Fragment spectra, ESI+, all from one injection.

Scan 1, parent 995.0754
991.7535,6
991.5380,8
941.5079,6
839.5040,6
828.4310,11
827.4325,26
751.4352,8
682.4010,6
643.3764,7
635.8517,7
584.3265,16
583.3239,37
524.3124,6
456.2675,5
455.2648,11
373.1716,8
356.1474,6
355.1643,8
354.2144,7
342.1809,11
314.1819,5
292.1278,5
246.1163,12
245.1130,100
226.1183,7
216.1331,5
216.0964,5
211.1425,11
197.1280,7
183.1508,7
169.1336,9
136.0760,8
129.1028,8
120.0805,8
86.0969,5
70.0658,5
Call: Small ions: 169.1336 C9H17N2O+, 136.0760 C8H10NO+, 129.1028 C6H13N2O+, 120.0805 C8H10N+, 86.0969 C5H12N+. Retention time: 5.0 min.

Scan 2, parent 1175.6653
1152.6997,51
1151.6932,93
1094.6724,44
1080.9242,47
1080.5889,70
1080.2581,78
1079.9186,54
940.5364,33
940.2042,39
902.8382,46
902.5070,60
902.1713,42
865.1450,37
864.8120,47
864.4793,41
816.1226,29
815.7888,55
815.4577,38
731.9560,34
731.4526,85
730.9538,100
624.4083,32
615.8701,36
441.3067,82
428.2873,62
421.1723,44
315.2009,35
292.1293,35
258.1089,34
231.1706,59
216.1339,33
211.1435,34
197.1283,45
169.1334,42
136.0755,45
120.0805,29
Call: Small ions: 169.1334 C9H17N2O+, 136.0755 C8H10NO+, 120.0805 C8H10N+. Commonly read as 136.0755 (tyrosine immonium), 120.0805 (phenylalanine immonium), though other structures fit. Retention time: 5.0 min.

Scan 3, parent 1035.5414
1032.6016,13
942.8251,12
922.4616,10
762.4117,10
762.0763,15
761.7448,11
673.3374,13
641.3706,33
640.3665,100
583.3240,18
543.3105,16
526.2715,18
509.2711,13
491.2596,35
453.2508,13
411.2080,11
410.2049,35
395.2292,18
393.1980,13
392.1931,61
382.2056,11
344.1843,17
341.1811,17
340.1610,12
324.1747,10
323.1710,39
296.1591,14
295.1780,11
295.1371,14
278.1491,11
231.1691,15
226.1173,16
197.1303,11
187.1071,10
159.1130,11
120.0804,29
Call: Small ions: 159.1130 C7H15N2O2+, 120.0804 C8H10N+. Commonly read as 120.0804 (phenylalanine immonium), though other structures fit. Retention time: 5.1 min.

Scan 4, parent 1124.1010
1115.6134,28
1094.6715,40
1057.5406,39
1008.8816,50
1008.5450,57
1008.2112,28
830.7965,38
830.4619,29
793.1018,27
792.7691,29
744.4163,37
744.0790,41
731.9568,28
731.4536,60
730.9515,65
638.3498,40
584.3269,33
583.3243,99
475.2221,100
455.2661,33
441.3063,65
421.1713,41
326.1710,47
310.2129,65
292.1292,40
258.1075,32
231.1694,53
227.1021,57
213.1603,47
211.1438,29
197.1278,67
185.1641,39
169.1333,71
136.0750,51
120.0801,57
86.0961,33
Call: Small ions: 169.1333 C9H17N2O+, 120.0801 C8H10N+, 86.0961 C5H12N+. Commonly read as 120.0801 (phenylalanine immonium), 86.0961 (leucine or isoleucine immonium), though other structures fit. Retention time: 5.2 min.

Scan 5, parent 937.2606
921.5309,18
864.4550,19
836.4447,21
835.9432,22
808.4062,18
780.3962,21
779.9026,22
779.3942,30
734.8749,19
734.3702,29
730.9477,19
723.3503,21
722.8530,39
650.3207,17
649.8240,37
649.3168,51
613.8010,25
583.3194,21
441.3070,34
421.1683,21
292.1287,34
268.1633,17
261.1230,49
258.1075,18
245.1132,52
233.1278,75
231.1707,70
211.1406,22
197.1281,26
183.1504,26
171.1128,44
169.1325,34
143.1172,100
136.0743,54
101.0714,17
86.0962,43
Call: Small ions: 171.1128 C8H15N2O2+, 101.0714 C4H9N2O+, 86.0962 C5H12N+. Commonly read as 86.0962 (leucine or isoleucine immonium), though other structures fit. Retention time: 5.3 min.

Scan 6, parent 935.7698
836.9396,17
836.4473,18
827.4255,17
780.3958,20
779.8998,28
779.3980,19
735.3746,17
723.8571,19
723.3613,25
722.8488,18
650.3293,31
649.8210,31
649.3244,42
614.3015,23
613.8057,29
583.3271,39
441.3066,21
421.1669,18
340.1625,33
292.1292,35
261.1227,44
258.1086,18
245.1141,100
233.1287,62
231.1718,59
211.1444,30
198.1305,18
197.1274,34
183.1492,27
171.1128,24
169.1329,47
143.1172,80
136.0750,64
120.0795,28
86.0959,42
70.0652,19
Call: Small ions: 171.1128 C8H15N2O2+, 86.0959 C5H12N+, 70.0652 C4H8N+. Commonly read as 86.0959 (leucine or isoleucine immonium), 70.0652 (proline immonium), though other structures fit. Retention time: 5.3 min.

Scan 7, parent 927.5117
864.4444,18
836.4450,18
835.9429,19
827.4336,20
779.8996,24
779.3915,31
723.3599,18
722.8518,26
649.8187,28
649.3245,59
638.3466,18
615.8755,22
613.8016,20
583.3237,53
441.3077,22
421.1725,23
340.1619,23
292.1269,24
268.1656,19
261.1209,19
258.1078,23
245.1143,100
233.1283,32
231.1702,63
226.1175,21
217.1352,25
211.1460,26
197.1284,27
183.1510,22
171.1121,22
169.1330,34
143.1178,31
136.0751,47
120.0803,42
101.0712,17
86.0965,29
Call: Neutral losses: C3H9NO2 to 836.4450. Small ions: 143.1178 C7H15N2O+, 120.0803 C8H10N+, 101.0712 C4H9N2O+, 86.0965 C5H12N+. Commonly read as 120.0803 (phenylalanine immonium), 86.0965 (leucine or isoleucine immonium), though other structures fit. Retention time: 5.3 min.

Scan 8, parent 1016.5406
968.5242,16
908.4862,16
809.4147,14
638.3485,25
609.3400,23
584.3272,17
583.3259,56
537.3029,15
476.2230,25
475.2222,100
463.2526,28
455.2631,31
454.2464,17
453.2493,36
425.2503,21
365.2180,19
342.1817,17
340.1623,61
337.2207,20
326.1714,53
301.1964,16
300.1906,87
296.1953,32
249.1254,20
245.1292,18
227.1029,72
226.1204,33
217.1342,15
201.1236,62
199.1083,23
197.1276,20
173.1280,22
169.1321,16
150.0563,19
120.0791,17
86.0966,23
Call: Small ions: 86.0966 C5H12N+. Commonly read as 86.0966 (leucine or isoleucine immonium), though other structures fit. Retention time: 5.5 min.

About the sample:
Source given for the study: food metagenome
Acquired on: maXis
Extract: ethanol-water
Method: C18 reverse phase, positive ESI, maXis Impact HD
Material: food
Title: GFOP - Food - Plate1-26;28
MassIVE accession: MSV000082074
